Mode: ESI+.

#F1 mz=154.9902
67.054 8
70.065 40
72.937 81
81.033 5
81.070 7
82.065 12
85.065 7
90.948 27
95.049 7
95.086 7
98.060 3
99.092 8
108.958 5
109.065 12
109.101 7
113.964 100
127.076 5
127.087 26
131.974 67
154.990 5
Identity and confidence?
Probably not a sample metabolite as such: iron adduct ion, FeC4H7N2O+. (p = 0.95). Retention time: 1.7 min.

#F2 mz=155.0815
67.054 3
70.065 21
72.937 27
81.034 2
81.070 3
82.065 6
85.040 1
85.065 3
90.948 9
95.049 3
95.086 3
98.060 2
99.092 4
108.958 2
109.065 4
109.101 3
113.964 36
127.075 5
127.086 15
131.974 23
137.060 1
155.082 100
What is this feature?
Composition C7H11N2O2+; not identified further. Possibly formed in the source. Retention time: 1.5 min.

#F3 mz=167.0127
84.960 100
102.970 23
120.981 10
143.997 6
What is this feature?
Reads as inorganic or metal-containing ion. (p = 0.80). Retention time: 1.5 min.

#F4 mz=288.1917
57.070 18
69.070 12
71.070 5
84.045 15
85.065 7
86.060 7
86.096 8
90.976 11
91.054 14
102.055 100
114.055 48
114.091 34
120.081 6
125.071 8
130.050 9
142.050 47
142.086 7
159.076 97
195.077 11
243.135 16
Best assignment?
Mass differences fit C2H7N to 243.135. Fragments with one fitting formula: 159.076 C6H11N2O3+, 142.050 C6H8NO3+, 130.050 C5H8NO3+, 120.081 C8H10N+, 114.055 C5H8NO2+, 102.055 C4H8NO2+, 91.054 C7H7+, 86.096 C5H12N+, 86.060 C4H8NO+, 84.045 C4H6NO+, 69.070 C5H9+, 57.070 C4H9+. Ranked ion formulas (unconfirmed): C13H26N3O4+ 0.37. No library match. Retention time: 1.3 min.

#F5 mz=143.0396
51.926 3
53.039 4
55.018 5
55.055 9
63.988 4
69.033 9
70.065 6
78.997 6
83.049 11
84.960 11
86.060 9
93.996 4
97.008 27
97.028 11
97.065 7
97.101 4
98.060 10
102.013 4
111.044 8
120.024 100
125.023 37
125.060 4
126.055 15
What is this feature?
Fragments with one fitting formula: 70.065 C4H8N+. Formula: undetermined. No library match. Retention time: 1.9 min.

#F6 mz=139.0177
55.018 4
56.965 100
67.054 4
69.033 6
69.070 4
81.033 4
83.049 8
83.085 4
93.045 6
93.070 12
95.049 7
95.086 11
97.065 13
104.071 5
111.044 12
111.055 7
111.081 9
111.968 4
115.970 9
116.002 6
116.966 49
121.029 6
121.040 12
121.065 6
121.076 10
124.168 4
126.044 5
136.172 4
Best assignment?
Formula: undetermined. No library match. Retention time: 1.9 min.

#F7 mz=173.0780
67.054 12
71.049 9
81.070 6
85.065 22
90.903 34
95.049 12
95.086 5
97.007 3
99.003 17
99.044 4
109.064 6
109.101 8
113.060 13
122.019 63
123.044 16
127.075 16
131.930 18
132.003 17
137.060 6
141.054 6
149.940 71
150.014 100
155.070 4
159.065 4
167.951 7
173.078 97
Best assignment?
Best ion formula, uncertain: C6H14NaO4+. Another ion of the same compound would help confirm this. Some main peaks are unassigned, so the spectrum may be mixed. Retention time: 1.8 min.

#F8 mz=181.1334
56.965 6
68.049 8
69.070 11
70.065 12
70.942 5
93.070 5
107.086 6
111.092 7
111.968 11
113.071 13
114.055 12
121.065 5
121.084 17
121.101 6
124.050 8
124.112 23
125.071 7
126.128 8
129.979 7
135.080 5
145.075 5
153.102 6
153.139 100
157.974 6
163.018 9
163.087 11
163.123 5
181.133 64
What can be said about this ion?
Best ion formula, uncertain: C10H17N2O+. (p = 0.59). Retention time: 1.6 min.
Peak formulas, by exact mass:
  181.133 = precursor
  163.123 = C10H15N2+ loss of H2O
  153.139 = C9H17N2+ loss of CO
  153.102 = C8H13N2O+ loss of C2H4
  135.080 = C9H11O+ loss of CH6N2
  126.128 = C8H16N+ loss of C2HNO
  125.071 = C6H9N2O+ loss of C4H8
  124.112 = C8H14N+ loss of C2H3NO
  121.101 = C9H13+ loss of CH4N2O
  121.065 = C8H9O+ loss of C2H8N2
  113.071 = C5H9N2O+ loss of C5H8
  111.092 = C6H11N2+ loss of C4H6O
  107.086 = C8H11+ loss of C2H6N2O
  93.070 = C7H9+ loss of C3H8N2O
  70.065 = C4H8N+
  69.070 = C5H9+
  68.049 = C4H6N+

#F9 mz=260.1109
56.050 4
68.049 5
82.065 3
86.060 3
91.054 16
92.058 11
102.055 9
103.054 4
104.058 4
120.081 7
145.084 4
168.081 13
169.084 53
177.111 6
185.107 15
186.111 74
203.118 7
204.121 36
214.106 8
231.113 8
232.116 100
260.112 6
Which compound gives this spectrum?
Best ion formula, uncertain: C14H15N2O3+. The selected precursor is its M+1 isotope peak. Retention time: 1.4 min.

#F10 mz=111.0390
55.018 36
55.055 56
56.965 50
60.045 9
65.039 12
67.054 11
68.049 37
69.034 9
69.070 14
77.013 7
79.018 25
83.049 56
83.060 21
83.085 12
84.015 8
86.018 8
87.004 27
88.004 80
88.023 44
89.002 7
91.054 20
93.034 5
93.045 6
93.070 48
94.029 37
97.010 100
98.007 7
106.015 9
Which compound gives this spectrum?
Fragments with one fitting formula: 60.045 C2H6NO+. Formula: undetermined. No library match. Retention time: 1.7 min.

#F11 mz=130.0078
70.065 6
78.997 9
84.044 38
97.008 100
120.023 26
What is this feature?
Probably not a sample metabolite as such: aluminium adduct ion, AlC3H5NO3+. (p = 0.52). Retention time: 1.8 min.

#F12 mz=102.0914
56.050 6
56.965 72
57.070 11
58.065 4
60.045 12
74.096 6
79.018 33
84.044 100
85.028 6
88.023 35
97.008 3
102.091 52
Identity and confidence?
Composition C5H12NO+; not identified further. Some main peaks are unassigned, so the spectrum may be mixed. Retention time: 1.6 min.

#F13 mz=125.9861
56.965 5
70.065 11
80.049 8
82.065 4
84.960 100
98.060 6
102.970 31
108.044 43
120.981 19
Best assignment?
Probably not a sample metabolite as such: calcium adduct ion, CaC3H4NO2+. (p = 0.65). Retention time: 1.7 min.

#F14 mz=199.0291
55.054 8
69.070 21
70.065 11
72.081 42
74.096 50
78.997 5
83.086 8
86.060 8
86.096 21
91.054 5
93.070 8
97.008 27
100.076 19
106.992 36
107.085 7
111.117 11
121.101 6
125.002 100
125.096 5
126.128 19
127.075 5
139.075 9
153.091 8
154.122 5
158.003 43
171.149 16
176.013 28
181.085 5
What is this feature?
Fragments with one fitting formula: 55.054 C4H7+. Formula: undetermined. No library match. Retention time: 1.9 min.

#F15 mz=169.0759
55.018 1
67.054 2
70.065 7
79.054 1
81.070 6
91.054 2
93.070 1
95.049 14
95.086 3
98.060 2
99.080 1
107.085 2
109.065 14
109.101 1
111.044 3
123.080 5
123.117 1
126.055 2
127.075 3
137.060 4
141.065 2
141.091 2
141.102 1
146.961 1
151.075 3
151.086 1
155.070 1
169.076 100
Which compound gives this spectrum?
Best ion formula, uncertain: C11H9N2+. This spectrum alone may not be enough to confirm it. Retention time: 1.3 min.

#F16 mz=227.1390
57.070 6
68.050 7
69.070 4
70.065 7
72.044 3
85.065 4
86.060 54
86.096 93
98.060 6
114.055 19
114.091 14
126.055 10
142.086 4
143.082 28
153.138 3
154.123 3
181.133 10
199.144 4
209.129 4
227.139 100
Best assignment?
Likely cyclo(L-Leu-L-4-Hyp), CC(C)CC1NC(=O)C2CC(O)CN2C1=O or a close isomer (C11H18N2O3, [M+H]+). Class: Carboxylic acids and derivatives. (p = 0.78). Retention time: 1.4 min.
Peak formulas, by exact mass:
  227.139 = precursor
  199.144 = C10H19N2O2+ loss of CO
  181.133 = C10H17N2O+ loss of CH2O2
  143.082 = C6H11N2O2+ loss of C5H8O
  142.086 = C7H12NO2+ loss of C4H7NO
  126.055 = C6H8NO2+
  114.091 = C6H12NO+
  114.055 = C5H8NO2+
  98.060 = C5H8NO+
  86.096 = C5H12N+
  86.060 = C4H8NO+
  85.065 = C5H9O+
  70.065 = C4H8N+
  69.070 = C5H9+
  68.050 = C4H6N+
  57.070 = C4H9+
Chance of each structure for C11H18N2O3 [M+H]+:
  cyclo(L-Leu-L-4-Hyp), CC(C)CC1NC(=O)C2CC(O)CN2C1=O (17%)
  CCC(C)C1NC(=O)C2CC(O)CN2C1=O (6%)
  CCC(C)C1NC(=O)C2C(O)CCN2C1=O (3%)
  none of these (74%)

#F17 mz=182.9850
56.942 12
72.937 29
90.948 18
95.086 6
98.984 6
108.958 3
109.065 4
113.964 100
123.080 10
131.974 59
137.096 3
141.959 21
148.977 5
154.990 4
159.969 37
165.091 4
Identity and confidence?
Reads as inorganic or metal-containing ion. This scan alone may not settle the call. (p = 0.78). Retention time: 1.8 min.

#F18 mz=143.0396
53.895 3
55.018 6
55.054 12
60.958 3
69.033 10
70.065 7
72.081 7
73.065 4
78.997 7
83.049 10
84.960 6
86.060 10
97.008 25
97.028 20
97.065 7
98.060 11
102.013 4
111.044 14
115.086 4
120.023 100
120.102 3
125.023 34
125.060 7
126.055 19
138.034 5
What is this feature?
Fragments with one fitting formula: 70.065 C4H8N+. Formula: undetermined. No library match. Retention time: 1.3 min.

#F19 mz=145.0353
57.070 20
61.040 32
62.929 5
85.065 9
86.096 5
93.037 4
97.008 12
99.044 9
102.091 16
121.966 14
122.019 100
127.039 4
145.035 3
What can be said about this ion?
Fragments with one fitting formula: 99.044 C5H7O2+. Formula: undetermined. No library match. Retention time: 1.4 min.

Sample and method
Species: Labrenzia alba
MS platform: Q Exactive Plus
Preparation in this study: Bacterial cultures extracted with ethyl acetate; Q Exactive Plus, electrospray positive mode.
Method: Q Exactive Plus, positive ESI
Extract: ethyl acetate
Material: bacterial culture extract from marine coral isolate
Data set: 18 Bacterial Strains 03092020
Accession: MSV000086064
